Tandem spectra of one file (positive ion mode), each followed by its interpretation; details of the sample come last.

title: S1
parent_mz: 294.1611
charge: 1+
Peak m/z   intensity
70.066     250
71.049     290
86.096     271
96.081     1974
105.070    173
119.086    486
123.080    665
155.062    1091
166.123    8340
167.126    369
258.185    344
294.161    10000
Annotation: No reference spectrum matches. Formula candidates: C17H25ClNO+ 0.37. Low-mass fragments fit 166.123 C10H16NO+, 123.080 C8H11O+, 119.086 C9H11+, 96.081 C6H10N+. RT = 2.5 min

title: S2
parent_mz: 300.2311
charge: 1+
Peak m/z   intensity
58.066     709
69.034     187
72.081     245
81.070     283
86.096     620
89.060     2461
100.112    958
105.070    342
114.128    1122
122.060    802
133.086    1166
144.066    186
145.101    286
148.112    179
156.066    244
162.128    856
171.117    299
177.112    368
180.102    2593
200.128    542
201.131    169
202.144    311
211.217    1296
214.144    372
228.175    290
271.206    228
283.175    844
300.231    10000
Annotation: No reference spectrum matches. No confident formula. Low-mass fragments fit 171.117 C13H15+, 162.128 C11H16N+, 148.112 C10H14N+, 145.101 C11H13+, 122.060 C7H8NO+, 114.128 C7H16N+, 105.070 C8H9+, 100.112 C6H14N+, 89.060 C4H9O2+, 86.096 C5H12N+, 81.070 C6H9+, 72.081 C4H10N+, 69.034 C4H5O+, 58.066 C3H8N+. Commonly read as 89.060 (polyethylene glycol unit), 86.096 (leucine or isoleucine immonium), though other structures fit. RT = 2.5 min

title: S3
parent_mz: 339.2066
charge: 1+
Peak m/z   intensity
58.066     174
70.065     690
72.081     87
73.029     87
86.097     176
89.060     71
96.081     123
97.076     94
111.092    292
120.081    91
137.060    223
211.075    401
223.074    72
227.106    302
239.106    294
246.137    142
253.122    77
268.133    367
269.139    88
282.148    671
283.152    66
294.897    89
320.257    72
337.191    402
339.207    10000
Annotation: C21H27N2O2+; most likely C21H26N2O2 as [M+H]+. No structure assigned. RT = 2.6 min.
Peaks:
  339.207 C21H27N2O2+ precursor
  282.148 C18H20NO2+ (loss of C3H7N)
  268.133 C17H18NO2+ (loss of C4H9N)
  253.122 C17H17O2+ (loss of C4H10N2)
  246.137 C14H18N2O2+•
  239.106 C16H15O2+ (loss of C5H12N2)
  227.106 C15H15O2+ (loss of C6H12N2)
  223.074 C15H11O2+ (loss of C6H16N2)
  211.075 C14H11O2+ (loss of C7H16N2)
  137.060 C8H9O2+
  120.081 C8H10N+
  111.092 C6H11N2+
  97.076 C5H9N2+
  96.081 C6H10N+
  86.097 C5H12N+
  73.029 C3H5O2+
  72.081 C4H10N+
  70.065 C4H8N+
  58.066 C3H8N+

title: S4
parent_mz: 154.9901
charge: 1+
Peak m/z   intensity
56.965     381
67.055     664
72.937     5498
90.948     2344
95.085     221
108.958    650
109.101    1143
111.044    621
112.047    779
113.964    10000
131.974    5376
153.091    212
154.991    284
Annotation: Reads as inorganic or metal-containing ion. RT = 2.5 min

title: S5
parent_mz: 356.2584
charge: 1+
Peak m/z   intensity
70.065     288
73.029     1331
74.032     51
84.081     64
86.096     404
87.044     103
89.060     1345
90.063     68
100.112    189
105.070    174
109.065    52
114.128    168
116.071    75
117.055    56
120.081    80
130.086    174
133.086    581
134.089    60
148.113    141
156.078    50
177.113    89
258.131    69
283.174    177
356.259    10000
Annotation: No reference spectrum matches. No confident formula. Low-mass fragments fit 148.113 C10H14N+, 133.086 C6H13O3+, 130.086 C6H12NO2+, 120.081 C8H10N+, 116.071 C5H10NO2+, 114.128 C7H16N+, 105.070 C8H9+, 100.112 C6H14N+, 89.060 C4H9O2+, 87.044 C4H7O2+, 86.096 C5H12N+, 73.029 C3H5O2+, 70.065 C4H8N+. Commonly read as 133.086 (polyethylene glycol unit), 89.060 (polyethylene glycol unit), 86.096 (leucine or isoleucine immonium), though other structures fit. RT = 2.6 min

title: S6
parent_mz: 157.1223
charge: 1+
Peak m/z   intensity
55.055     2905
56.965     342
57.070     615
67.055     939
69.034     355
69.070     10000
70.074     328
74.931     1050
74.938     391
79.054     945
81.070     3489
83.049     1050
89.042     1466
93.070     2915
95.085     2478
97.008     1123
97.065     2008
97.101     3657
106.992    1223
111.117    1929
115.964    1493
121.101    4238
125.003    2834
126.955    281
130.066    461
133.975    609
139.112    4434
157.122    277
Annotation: [M+H]+ of C9H16O2; a weak lead is Delta-nonalactone, CCCCC1CCCC(=O)O1 or something close to it. Class: Lactones. RT = 2.4 min.
Peaks:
  157.122 C9H17O2+ precursor
  139.112 C9H15O+ (loss of H2O)
  121.101 C9H13+ (loss of 2 H2O)
  111.117 C8H15+ (loss of CH2O2)
  97.101 C7H13+ (loss of C2H4O2)
  97.065 C6H9O+ (loss of C3H8O)
  95.085 C7H11+ (loss of C2H6O2)
  93.070 C7H9+ (loss of C2H8O2)
  83.049 C5H7O+ (loss of C4H10O)
  81.070 C6H9+ (loss of C3H8O2)
  79.054 C6H7+ (loss of C3H10O2)
  69.070 C5H9+ (loss of C4H8O2)
  67.055 C5H7+ (loss of C4H10O2)
  57.070 C4H9+ (loss of C5H8O2)
  55.055 C4H7+ (loss of C5H10O2)
Ranked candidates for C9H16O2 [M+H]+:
  Delta-nonalactone, CCCCC1CCCC(=O)O1 (0.28)
  -Nonanolactone, CCCCCC1CCC(=O)O1 (0.14)
  3-Methyl-4-octanolide, CCCCC1OC(=O)CC1C (0.05)
  4-Hydroxynonenal, CCCCCC(O)C=CC=O (0.03)
  not listed (0.50)

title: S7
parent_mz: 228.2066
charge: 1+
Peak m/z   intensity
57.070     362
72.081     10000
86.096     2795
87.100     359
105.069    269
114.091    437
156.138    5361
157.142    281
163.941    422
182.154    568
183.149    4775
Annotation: The ion is C12H26N3O+. A better scan would help confirm this. RT = 2.5 min.
Peaks:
  183.149 C10H19N2O+ (loss of C2H7N)
  182.154 C11H20NO+ (loss of CH6N2)
  156.138 C9H18NO+ (loss of C3H8N2)
  114.091 C6H12NO+ (loss of C6H14N2)
  86.096 C5H12N+ (loss of C7H14N2O)
  72.081 C4H10N+ (loss of C8H16N2O)

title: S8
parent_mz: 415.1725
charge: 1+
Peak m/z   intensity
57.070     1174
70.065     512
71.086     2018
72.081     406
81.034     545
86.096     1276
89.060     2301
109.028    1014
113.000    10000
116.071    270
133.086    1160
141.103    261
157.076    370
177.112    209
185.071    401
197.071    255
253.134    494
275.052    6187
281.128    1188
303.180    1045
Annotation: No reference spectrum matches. No confident formula. Low-mass fragments fit 133.086 C6H13O3+, 109.028 C6H5O2+, 89.060 C4H9O2+, 86.096 C5H12N+, 81.034 C5H5O+, 71.086 C5H11+, 70.065 C4H8N+, 57.070 C4H9+. Commonly read as 89.060 (polyethylene glycol unit), though other structures fit. RT = 2.5 min

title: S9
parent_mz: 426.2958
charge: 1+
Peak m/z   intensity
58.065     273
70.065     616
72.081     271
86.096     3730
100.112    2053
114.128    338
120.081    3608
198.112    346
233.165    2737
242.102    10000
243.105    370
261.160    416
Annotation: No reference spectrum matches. Formula candidates: C22H40N3O5+ 0.68. The first would be C22H39N3O5 as [M+H]+. Under C22H40N3O5+: peaks explained: 242.102 C11H16NO5+, 233.165 C14H21N2O+, 120.081 C8H10N+, 100.112 C6H14N+, 86.096 C5H12N+, 70.065 C4H8N+. RT = 2.5 min

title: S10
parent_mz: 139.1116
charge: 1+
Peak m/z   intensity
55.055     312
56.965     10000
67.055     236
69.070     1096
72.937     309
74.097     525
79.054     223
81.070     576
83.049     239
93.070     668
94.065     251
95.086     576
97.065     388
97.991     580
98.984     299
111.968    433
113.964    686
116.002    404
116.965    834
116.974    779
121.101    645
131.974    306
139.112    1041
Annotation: The ion is C9H15O+. Much of the strong signal is not assigned to this ion. RT = 2.4 min

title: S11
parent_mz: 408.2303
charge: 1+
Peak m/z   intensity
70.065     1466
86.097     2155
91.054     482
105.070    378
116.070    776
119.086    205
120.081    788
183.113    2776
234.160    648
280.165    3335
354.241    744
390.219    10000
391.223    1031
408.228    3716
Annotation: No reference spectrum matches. Formula candidates: C21H34N3O3S+ 0.20. Losses from the precursor: H2O to 390.219. Low-mass fragments fit 120.081 C8H10N+, 116.070 C5H10NO2+, 86.097 C5H12N+, 70.065 C4H8N+. Commonly read as 86.097 (leucine or isoleucine immonium), though other structures fit. RT = 2.6 min

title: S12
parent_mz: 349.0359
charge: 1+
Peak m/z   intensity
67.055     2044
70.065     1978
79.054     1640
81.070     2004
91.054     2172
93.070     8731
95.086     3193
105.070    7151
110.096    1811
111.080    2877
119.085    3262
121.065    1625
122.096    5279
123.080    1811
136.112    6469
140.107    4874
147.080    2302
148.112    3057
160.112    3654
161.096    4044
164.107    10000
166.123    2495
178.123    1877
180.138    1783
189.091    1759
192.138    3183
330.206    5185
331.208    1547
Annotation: Tentatively Sulfadimethoxine, COc1cc(NS(=O)(=O)c2ccc(N)cc2)nc(OC)n1 (C12H14N4O4S, [M+K]+). Class: Benzene and substituted derivatives. This ion alone may not settle the call. RT = 2.6 min.
Peaks:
  164.107 C10H14NO+ (loss of C2KN3O3S)
  160.112 C11H14N+ (loss of CKN3O4S)
  148.112 C10H14N+
  147.080 C10H11O+
  136.112 C9H14N+
  123.080 C8H11O+
  122.096 C8H12N+
  121.065 C8H9O+
  119.085 C9H11+
  111.080 C7H11O+
  110.096 C7H12N+
  105.070 C8H9+
  95.086 C7H11+
  93.070 C7H9+
  91.054 C7H7+
  81.070 C6H9+
  79.054 C6H7+
  70.065 C4H8N+
  67.055 C5H7+

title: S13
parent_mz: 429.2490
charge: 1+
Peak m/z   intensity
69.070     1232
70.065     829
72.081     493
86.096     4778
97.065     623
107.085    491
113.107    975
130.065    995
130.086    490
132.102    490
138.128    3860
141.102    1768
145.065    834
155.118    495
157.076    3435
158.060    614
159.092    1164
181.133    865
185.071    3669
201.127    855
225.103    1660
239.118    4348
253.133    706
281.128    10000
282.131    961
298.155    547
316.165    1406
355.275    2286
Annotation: Tentative composition C23H33N4O4+. RT = 2.5 min.
Peaks:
  316.165 C17H22N3O3+ (loss of C6H11NO)
  298.155 C17H20N3O2+ (loss of C6H13NO2)
  281.128 C17H17N2O2+ (loss of C6H16N2O2)
  253.133 C16H17N2O+ (loss of C7H16N2O3)
  239.118 C15H15N2O+ (loss of C8H18N2O3)
  225.103 C14H13N2O+
  201.127 C14H17O+
  185.071 C11H9N2O+
  181.133 C10H17N2O+
  159.092 C10H11N2+
  158.060 C10H8NO+
  157.076 C10H9N2+
  155.118 C8H15N2O+
  145.065 C10H9O+
  141.102 C7H13N2O+
  138.128 C9H16N+
  132.102 C6H14NO2+
  130.086 C6H12NO2+
  130.065 C9H8N+
  113.107 C6H13N2+
  107.085 C8H11+
  97.065 C6H9O+
  86.096 C5H12N+
  72.081 C4H10N+
  70.065 C4H8N+
  69.070 C5H9+

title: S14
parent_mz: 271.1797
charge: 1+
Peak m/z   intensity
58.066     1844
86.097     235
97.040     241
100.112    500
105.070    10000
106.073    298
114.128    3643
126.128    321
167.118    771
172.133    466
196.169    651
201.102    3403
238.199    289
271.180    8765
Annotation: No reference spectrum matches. Formula candidates: C17H23N2O+ 0.87. The first would be C17H22N2O as [M+H]+. Under C17H23N2O+: main product ions: 201.102 C12H13N2O+, 167.118 C9H15N2O+, 114.128 C7H16N+, 105.070 C8H9+, 100.112 C6H14N+, 58.066 C3H8N+. RT = 2.7 min

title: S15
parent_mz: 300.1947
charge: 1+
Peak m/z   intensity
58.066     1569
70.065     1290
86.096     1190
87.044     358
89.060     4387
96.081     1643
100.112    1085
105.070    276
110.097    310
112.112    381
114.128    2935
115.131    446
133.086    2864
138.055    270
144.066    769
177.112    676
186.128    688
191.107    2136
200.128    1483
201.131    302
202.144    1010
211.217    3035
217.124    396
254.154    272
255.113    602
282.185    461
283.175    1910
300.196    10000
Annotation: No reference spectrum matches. No confident formula. Losses from the precursor: H2O to 282.185. Low-mass fragments fit 138.055 C7H8NO2+, 114.128 C7H16N+, 112.112 C7H14N+, 110.097 C7H12N+, 105.070 C8H9+, 100.112 C6H14N+, 96.081 C6H10N+, 89.060 C4H9O2+, 87.044 C4H7O2+, 86.096 C5H12N+, 70.065 C4H8N+, 58.066 C3H8N+. Commonly read as 89.060 (polyethylene glycol unit), 86.096 (leucine or isoleucine immonium), 70.065 (proline immonium), though other structures fit. RT = 2.6 min

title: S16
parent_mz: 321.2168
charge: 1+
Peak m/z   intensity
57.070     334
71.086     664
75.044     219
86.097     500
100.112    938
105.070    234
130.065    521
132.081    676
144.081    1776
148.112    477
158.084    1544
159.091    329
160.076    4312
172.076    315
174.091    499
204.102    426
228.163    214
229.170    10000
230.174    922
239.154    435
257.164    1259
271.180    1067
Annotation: C18H29N2O3+; most likely C18H28N2O3 as [M+H]+. No structure assigned. RT = 2.7 min.
Peaks:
  271.180 C17H23N2O+ (loss of CH6O2)
  257.164 C16H21N2O+ (loss of C2H8O2)
  239.154 C16H19N2+ (loss of C2H10O3)
  229.170 C15H21N2+ (loss of C3H8O3)
  204.102 C12H14NO2+ (loss of C6H15NO)
  174.091 C11H12NO+ (loss of C7H17NO2)
  160.076 C10H10NO+ (loss of C8H19NO2)
  158.084 C10H10N2+•
  148.112 C10H14N+ (loss of C8H15NO3)
  144.081 C10H10N+ (loss of C8H19NO3)
  132.081 C9H10N+ (loss of C9H19NO3)
  130.065 C9H8N+ (loss of C9H21NO3)
  100.112 C6H14N+
  86.097 C5H12N+
  71.086 C5H11+

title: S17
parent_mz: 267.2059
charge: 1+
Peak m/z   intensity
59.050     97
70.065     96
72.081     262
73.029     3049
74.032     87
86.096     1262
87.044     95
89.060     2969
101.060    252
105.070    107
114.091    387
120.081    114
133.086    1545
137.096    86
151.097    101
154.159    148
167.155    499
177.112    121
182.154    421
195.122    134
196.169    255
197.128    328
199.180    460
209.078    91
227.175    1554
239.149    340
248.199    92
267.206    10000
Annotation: Tentative composition C15H27N2O2+. RT = 2.5 min.
Peaks:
  267.206 C15H27N2O2+ precursor
  227.175 C12H23N2O2+ (loss of C3H4)
  199.180 C11H23N2O+ (loss of C4H4O)
  197.128 C10H17N2O2+ (loss of C5H10)
  196.169 C12H22NO+ (loss of C3H5NO)
  182.154 C11H20NO+ (loss of C4H7NO)
  167.155 C10H19N2+ (loss of C5H8O2)
  154.159 C10H20N+ (loss of C5H7NO2)
  114.091 C6H12NO+ (loss of C9H15NO)
  101.060 C5H9O2+ (loss of C10H18N2)
  86.096 C5H12N+ (loss of C10H15NO2)
  73.029 C3H5O2+ (loss of C12H22N2)
  72.081 C4H10N+ (loss of C11H17NO2)

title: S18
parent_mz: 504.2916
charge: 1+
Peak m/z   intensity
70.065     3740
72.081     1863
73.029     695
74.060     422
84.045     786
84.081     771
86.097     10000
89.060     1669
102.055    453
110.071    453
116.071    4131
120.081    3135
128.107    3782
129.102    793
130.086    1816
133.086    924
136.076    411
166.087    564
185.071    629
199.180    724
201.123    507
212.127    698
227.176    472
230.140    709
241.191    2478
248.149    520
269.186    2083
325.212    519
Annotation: C23H42N3O9+; most likely C23H41N3O9 as [M+H]+. No structure assigned. Class: Carboxylic acids and derivatives. RT = 2.4 min.
Peaks:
  325.212 C17H29N2O4+ (loss of C6H13NO5)
  269.186 C14H25N2O3+
  248.149 C11H22NO5+
  241.191 C13H25N2O2+
  227.176 C12H23N2O2+
  201.123 C9H17N2O3+
  199.180 C11H23N2O+
  185.071 C11H9N2O+
  166.087 C9H12NO2+
  136.076 C8H10NO+
  133.086 C6H13O3+
  130.086 C6H12NO2+
  129.102 C6H13N2O+
  128.107 C7H14NO+
  120.081 C8H10N+
  116.071 C5H10NO2+
  110.071 C5H8N3+
  102.055 C4H8NO2+
  89.060 C4H9O2+
  86.097 C5H12N+
  84.081 C5H10N+
  84.045 C4H6NO+
  74.060 C3H8NO+
  73.029 C3H5O2+
  72.081 C4H10N+
  70.065 C4H8N+

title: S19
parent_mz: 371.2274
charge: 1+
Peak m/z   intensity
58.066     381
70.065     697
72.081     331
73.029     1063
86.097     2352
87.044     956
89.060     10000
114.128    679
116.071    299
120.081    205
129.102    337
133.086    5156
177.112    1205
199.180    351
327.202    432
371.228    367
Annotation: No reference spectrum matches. Formula candidates: C17H31N4O5+ 0.09. Low-mass fragments fit 133.086 C6H13O3+, 114.128 C7H16N+, 89.060 C4H9O2+, 87.044 C4H7O2+, 86.097 C5H12N+, 73.029 C3H5O2+, 70.065 C4H8N+. Commonly read as 133.086 (polyethylene glycol unit), 89.060 (polyethylene glycol unit), 86.097 (leucine or isoleucine immonium), though other structures fit. RT = 2.6 min

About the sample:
Source given for the study: environmental samples
Acquired on: Q Exactive
Preparation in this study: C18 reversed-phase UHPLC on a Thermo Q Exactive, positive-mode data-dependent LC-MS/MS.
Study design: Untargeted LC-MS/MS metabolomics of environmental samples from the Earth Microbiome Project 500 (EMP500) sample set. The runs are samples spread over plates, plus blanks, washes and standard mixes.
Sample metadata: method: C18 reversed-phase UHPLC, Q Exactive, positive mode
Data set: EMP 500 Metabolomics
